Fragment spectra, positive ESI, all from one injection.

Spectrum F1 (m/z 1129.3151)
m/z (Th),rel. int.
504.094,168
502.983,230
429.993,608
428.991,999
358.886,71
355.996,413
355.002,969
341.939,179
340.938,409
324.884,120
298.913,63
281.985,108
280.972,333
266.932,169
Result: Likely siloxane background ion. This scan alone may not settle the call. Eluted at 25.3 min.

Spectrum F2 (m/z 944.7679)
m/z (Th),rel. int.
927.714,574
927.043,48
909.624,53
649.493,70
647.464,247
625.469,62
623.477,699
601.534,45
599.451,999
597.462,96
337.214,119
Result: Best ion formula, uncertain: C61H102NO6+. Eluted at 26.4 min.

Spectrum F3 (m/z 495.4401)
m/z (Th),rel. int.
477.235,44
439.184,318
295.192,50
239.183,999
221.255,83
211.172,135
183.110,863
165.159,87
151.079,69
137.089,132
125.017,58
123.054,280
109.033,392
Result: Composition C31H59O4+; not identified further. This scan alone may not settle the call. Much of the strong signal is not assigned to this ion. Eluted at 25.9 min.

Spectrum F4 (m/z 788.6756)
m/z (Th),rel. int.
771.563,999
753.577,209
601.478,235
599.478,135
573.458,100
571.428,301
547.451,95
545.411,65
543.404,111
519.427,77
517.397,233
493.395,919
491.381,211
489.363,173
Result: Best ion formula, uncertain: C49H90NO6+. Much of the strong signal is not assigned to this ion. Eluted at 25.6 min.

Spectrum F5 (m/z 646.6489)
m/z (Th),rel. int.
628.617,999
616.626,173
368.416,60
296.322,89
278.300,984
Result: Composition C43H84NO2+; not identified further. This scan alone may not settle the call. Much of the strong signal is not assigned to this ion. Eluted at 25.5 min.

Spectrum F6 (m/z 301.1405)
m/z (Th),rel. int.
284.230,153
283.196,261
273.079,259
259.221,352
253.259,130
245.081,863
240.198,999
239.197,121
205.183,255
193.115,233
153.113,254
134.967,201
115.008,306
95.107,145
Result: Best ion formula, uncertain: C16H22NaO4+. This scan alone may not settle the call. Eluted at 25.6 min.

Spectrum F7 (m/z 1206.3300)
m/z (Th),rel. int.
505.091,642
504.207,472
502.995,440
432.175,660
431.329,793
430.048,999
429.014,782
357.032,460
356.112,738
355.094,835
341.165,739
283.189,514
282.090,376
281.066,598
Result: Likely siloxane background ion. This scan alone may not settle the call. Eluted at 25.9 min.

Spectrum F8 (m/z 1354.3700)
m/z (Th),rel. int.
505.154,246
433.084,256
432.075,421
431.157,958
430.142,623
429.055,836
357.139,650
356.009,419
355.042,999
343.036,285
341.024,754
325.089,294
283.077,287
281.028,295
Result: Likely siloxane background ion. This scan alone may not settle the call. Eluted at 26.3 min.

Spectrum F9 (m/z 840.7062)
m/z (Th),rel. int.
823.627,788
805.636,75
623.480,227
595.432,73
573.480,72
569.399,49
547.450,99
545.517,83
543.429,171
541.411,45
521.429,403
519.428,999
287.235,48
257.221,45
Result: Best ion formula, uncertain: C53H94NO6+. Much of the strong signal is not assigned to this ion. Eluted at 26.0 min.

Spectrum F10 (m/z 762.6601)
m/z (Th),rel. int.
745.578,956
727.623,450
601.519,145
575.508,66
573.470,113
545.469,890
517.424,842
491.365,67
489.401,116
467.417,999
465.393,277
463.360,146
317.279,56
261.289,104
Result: Composition C47H88NO6+; not identified further. Eluted at 25.4 min.

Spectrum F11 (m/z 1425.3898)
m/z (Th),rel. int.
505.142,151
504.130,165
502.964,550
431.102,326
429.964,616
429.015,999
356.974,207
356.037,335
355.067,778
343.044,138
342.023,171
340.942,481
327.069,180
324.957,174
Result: Likely siloxane background ion. This scan alone may not settle the call. Eluted at 26.6 min.

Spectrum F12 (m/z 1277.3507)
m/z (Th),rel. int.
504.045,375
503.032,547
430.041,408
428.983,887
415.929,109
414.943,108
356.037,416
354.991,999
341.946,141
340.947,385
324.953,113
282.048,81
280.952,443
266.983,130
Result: Likely siloxane background ion. This scan alone may not settle the call. Eluted at 26.0 min.

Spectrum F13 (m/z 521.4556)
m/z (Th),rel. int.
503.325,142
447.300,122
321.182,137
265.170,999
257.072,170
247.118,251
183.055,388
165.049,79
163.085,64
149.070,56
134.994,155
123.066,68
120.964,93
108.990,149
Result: Composition C33H61O4+; not identified further. This scan alone may not settle the call. Much of the strong signal is not assigned to this ion. Eluted at 25.9 min.

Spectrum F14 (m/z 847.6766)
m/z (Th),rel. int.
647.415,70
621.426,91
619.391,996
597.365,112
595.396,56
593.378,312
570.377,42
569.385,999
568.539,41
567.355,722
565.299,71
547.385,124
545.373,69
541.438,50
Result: Composition C53H92NaO6+; not identified further. This scan alone may not settle the call. Eluted at 26.3 min.

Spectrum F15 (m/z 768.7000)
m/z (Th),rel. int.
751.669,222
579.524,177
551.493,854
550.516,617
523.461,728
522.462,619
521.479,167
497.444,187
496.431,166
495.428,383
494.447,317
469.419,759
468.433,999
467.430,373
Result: Best ion formula, uncertain: C47H92NO6+. The selected precursor is its M+2 isotope peak. Eluted at 26.5 min.

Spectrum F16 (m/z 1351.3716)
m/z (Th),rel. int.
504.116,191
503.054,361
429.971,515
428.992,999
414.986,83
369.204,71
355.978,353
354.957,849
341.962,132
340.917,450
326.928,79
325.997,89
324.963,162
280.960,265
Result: Likely siloxane background ion. This scan alone may not settle the call. Eluted at 26.3 min.

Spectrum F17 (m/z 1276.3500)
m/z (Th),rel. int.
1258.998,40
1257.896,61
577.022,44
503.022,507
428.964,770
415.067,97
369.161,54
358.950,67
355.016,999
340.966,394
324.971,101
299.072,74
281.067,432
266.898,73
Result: Likely siloxane background ion. This scan alone may not settle the call. Eluted at 26.2 min.

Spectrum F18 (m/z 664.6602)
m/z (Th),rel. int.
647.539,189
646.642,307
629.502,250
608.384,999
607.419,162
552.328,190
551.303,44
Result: Best ion formula, uncertain: C43H86NO3+. This scan alone may not settle the call. Much of the strong signal is not assigned to this ion. Eluted at 25.7 min.

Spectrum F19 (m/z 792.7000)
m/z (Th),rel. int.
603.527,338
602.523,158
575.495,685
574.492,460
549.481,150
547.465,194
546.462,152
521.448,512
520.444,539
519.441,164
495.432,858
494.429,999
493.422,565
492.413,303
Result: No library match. No formula scored well. Eluted at 26.0 min.

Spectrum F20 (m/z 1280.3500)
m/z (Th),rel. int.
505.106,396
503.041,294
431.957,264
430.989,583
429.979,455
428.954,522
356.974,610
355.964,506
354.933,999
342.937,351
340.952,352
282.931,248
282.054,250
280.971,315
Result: Likely siloxane background ion. This scan alone may not settle the call. Eluted at 26.0 min.

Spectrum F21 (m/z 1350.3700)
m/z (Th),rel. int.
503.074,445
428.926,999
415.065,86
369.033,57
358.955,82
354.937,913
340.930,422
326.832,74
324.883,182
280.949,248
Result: Likely siloxane background ion. This scan alone may not settle the call. Eluted at 26.3 min.

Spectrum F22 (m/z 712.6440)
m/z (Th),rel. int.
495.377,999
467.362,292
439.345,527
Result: Composition C43H86NO6+; not identified further. This scan alone may not settle the call. Much of the strong signal is not assigned to this ion. Eluted at 25.8 min.

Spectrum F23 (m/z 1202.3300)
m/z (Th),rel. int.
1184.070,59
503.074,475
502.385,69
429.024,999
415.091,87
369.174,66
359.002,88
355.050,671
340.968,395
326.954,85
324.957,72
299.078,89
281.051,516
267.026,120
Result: Likely siloxane background ion. This scan alone may not settle the call. Eluted at 25.9 min.

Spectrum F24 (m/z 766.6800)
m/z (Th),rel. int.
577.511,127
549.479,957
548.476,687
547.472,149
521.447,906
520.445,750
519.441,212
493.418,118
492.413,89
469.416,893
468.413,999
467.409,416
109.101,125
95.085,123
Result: Composition C47H90NO6+; not identified further. The selected precursor is its M+2 isotope peak. Eluted at 26.0 min.

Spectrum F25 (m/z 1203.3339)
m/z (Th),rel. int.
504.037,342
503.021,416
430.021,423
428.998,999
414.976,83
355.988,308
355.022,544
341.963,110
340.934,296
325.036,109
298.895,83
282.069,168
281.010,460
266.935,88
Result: Likely siloxane background ion. This scan alone may not settle the call. Eluted at 25.7 min.

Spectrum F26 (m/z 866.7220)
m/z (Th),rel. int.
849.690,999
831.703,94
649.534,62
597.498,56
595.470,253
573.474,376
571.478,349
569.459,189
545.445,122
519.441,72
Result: Composition C55H96NO6+; not identified further. This scan alone may not settle the call. Eluted at 25.9 min.

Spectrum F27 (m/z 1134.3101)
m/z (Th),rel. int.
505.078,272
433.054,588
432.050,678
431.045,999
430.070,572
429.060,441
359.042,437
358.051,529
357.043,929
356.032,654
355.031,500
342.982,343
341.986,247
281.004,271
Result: Likely siloxane background ion. This scan alone may not settle the call. Eluted at 25.4 min.

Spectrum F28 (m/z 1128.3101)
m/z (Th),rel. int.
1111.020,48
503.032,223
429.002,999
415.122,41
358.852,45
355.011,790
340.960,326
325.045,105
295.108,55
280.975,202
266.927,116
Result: Likely siloxane background ion. This scan alone may not settle the call. Eluted at 25.5 min.

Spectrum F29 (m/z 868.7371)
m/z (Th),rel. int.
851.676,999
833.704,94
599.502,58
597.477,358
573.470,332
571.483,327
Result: Composition C55H98NO6+; not identified further. Eluted at 26.2 min.

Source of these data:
Source: Homo sapiens
Acquired on: LTQ Velos ETD
Run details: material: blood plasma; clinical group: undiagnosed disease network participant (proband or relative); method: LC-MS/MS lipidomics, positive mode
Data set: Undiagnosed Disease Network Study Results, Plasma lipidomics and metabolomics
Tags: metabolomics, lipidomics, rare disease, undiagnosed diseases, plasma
